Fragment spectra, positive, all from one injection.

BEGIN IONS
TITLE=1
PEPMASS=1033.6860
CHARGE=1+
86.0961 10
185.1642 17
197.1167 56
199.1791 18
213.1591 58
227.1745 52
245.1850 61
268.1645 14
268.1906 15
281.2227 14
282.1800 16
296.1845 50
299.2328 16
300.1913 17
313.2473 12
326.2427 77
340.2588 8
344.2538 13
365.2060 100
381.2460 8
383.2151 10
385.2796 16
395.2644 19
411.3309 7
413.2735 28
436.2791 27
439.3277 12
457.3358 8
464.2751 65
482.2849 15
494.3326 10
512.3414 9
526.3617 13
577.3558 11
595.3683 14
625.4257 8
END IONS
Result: Small ions: 86.0961 C5H12N+. Formula: undetermined. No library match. Retention time: 1172 s.

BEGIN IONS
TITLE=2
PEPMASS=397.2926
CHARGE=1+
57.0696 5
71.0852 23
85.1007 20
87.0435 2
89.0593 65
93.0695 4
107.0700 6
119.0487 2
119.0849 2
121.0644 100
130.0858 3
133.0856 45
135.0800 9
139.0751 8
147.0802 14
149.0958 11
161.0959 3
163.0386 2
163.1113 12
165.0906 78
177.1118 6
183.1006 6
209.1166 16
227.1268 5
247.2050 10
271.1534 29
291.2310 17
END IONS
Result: Tentatively nonoxynol 4, CCCCCCCCCc1ccc(OCCOCCOCCOCCO)cc1 or a related isomer (C23H40O5, [M+H]+). Confidence 0.51. Retention time: 1159 s.
Structure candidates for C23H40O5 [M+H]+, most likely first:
- CCCCCCC(C)(C)c1ccc(OCCOCCOCCOCCO)cc1 (0.17)
- nonoxynol 4, CCCCCCCCCc1ccc(OCCOCCOCCOCCO)cc1 (0.15)
- other (0.68)
Peak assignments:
- 291.2310 C19H31O2+
- 271.1534 C14H23O5+
- 247.2050 C17H27O+
- 227.1268 C12H19O4+
- 209.1166 C12H17O3+
- 183.1006 C10H15O3+
- 165.0906 C10H13O2+
- 163.1113 C11H15O+
- 149.0958 C10H13O+
- 147.0802 C10H11O+
- 139.0751 C8H11O2+
- 135.0800 C9H11O+
- 121.0644 C8H9O+
- 107.0700 C4H11O3+
- 93.0695 C7H9+
- 85.1007 C6H13+
- 71.0852 C5H11+
- 57.0696 C4H9+

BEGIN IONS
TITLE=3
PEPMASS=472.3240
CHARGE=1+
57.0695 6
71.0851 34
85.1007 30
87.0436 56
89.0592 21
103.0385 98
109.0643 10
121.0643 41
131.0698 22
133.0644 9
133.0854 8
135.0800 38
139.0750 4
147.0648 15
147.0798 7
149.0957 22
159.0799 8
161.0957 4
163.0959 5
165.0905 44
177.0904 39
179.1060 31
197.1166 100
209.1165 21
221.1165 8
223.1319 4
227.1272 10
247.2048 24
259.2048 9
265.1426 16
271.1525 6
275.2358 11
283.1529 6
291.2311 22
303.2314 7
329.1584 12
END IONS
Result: Tentatively CCCCCCCCCc1ccc(OCCOCCOCCOCCOCC(=O)O)cc1 or a related isomer (C25H42O7, [M+NH4]+). Confidence 0.52. Retention time: 1152 s.
Structure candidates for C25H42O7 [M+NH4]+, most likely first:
- CCCCCCCCCc1ccc(OCCOCCOCCOCCOCC(=O)O)cc1 (0.21)
- CCC(C)CCC(CC)c1ccc(OCCOCCOCCOCCOCC(=O)O)cc1 (0.09)
- CCCCCCC(C)(C)c1ccc(OCCOCCOCCOCCOCC(=O)O)cc1 (in silico) (0.05)
- other (0.65)
Peak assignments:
- 329.1584 C16H25O7+
- 291.2311 C19H31O2+
- 283.1529 C15H23O5+
- 275.2358 C19H31O+
- 271.1525 C14H23O5+
- 259.2048 C18H27O+
- 247.2048 C17H27O+
- 227.1272 C12H19O4+
- 221.1165 C13H17O3+
- 209.1165 C12H17O3+
- 197.1166 C11H17O3+
- 179.1060 C11H15O2+
- 177.0904 C11H13O2+
- 165.0905 C10H13O2+
- 163.0959 C7H15O4+
- 161.0957 C11H13O+
- 159.0799 C11H11O+
- 149.0957 C10H13O+
- 147.0798 C10H11O+
- 147.0648 C6H11O4+
- 139.0750 C8H11O2+
- 135.0800 C9H11O+
- 133.0644 C9H9O+
- 131.0698 C6H11O3+
- 121.0643 C8H9O+
- 109.0643 C7H9O+
- 103.0385 C4H7O3+
- 87.0436 C4H7O2+
- 85.1007 C6H13+
- 71.0851 C5H11+
- 57.0695 C4H9+

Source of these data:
Source given for the study: environmental samples
MS platform: LTQ Orbitrap Elite
Material: bulk seawater dissolved organic matter
Extract: solid phase extraction, PPL 200 mg
Data set: IIN - SeaScape2019 Bloom1+2 Bulk Water Community Metabolome (DOM)
